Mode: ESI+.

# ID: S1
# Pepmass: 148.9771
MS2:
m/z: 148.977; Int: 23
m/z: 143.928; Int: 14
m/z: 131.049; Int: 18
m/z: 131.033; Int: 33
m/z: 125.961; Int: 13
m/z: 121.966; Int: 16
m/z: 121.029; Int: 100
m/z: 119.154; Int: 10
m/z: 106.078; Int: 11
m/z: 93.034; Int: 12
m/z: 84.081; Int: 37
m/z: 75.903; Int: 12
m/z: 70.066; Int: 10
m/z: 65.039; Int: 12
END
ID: Reads as inorganic or metal-containing ion. A better scan would help confirm this. (p = 0.72). It comes off at 1.6 min.

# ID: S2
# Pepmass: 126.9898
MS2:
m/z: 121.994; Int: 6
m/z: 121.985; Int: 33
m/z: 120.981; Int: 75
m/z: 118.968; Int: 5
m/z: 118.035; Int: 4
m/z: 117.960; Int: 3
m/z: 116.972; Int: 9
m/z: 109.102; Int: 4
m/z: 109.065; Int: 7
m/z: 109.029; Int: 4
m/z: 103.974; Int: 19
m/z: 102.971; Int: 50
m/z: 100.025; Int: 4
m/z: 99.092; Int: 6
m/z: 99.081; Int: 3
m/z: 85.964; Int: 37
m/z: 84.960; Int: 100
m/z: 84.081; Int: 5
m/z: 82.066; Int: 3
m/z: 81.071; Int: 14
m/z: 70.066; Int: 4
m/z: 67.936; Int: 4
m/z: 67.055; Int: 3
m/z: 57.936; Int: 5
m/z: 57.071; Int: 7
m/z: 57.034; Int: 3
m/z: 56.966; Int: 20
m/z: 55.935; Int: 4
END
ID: Reads as inorganic or metal-containing ion. (p = 0.80). It comes off at 1.7 min.

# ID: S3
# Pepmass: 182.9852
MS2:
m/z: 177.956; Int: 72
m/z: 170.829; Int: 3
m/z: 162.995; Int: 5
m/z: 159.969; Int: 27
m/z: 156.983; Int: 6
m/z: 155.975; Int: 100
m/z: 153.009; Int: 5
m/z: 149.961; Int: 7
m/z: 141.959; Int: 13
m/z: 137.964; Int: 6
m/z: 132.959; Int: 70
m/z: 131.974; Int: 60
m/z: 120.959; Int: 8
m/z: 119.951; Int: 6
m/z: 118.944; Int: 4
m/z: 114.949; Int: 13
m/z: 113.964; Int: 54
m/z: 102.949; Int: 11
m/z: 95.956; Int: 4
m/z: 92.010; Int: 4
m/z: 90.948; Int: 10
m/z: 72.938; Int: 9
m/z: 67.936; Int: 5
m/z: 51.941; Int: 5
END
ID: Reads as inorganic or metal-containing ion. (p = 0.80). It comes off at 1.6 min.

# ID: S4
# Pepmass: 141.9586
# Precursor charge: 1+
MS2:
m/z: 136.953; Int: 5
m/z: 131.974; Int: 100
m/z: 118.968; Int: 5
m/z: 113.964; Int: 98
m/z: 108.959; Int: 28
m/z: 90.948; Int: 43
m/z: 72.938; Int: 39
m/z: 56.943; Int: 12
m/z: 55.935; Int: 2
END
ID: Reads as inorganic or metal-containing ion. (p = 0.80). It comes off at 1.6 min.

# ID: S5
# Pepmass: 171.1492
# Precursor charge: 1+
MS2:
m/z: 171.149; Int: 100 <C9H19N2O+ precursor>
m/z: 153.090; Int: 9
m/z: 135.117; Int: 11
m/z: 110.071; Int: 8
m/z: 97.066; Int: 7 <C6H9O+ (C3H10N2 lost)>
m/z: 89.072; Int: 62 <C3H9N2O+ (C6H10 lost)>
m/z: 84.081; Int: 10 <C5H10N+ (C4H9NO lost)>
m/z: 83.086; Int: 26 <C6H11+ (C3H8N2O lost)>
m/z: 83.049; Int: 6 <C5H7O+ (C4H12N2 lost)>
m/z: 72.045; Int: 44 <C3H6NO+ (C6H13N lost)>
m/z: 69.071; Int: 22 <C5H9+>
m/z: 57.034; Int: 6 <C3H5O+>
m/z: 55.055; Int: 7 <C4H7+>
END
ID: [M+H]+ of C9H18N2O; best candidate, uncertain: 3-Cyclohexyl-1,1-dimethylurea, CN(C)C(=O)NC1CCCCC1. (p = 0.59). It comes off at 1.6 min.
Structure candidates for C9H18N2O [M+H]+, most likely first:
  59% 3-Cyclohexyl-1,1-dimethylurea, CN(C)C(=O)NC1CCCCC1
  41% none of these

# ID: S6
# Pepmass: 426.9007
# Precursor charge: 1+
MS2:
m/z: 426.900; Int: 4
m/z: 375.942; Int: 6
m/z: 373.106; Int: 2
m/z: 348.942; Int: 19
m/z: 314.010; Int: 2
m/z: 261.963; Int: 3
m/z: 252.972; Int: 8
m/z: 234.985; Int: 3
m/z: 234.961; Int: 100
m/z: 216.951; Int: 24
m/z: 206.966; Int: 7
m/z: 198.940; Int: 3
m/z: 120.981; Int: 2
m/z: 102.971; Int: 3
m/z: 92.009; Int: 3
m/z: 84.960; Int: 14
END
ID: Reads as inorganic or metal-containing ion. (p = 0.80). It comes off at 1.7 min.

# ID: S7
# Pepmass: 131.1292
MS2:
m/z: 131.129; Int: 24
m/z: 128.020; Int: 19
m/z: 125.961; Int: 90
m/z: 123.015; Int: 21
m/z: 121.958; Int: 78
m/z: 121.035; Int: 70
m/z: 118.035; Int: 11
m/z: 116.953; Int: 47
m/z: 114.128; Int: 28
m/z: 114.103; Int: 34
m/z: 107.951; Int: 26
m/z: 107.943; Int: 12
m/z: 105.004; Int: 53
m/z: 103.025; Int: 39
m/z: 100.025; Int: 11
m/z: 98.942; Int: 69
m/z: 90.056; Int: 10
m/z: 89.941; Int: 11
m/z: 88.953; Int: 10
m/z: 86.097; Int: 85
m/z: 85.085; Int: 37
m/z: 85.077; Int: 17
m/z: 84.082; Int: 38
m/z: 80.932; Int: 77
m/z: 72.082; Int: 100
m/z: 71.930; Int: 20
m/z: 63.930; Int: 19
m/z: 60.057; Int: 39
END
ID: [M+H]+ of C5H14N4; best candidate, uncertain: Agmatine, N=C(N)NCCCCN. Some main peaks are unassigned, so the spectrum may be mixed. It comes off at 1.7 min.

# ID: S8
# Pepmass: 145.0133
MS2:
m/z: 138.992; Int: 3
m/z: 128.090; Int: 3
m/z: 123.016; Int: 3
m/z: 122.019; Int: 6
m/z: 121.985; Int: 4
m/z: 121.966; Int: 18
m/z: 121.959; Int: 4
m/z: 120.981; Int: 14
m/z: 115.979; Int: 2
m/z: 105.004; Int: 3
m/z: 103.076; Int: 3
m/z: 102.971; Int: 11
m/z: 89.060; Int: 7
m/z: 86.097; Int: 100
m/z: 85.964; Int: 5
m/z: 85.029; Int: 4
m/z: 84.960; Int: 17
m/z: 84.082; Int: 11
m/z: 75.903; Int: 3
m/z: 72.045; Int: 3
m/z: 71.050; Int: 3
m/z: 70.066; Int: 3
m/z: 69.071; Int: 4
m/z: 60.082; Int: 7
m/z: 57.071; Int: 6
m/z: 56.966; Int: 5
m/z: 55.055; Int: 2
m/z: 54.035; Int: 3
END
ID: Not annotated. It comes off at 1.7 min.

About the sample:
Mass spectrometer: Q Exactive
Material: sewage sludge
Method: iterative inclusion list acquisition
Study: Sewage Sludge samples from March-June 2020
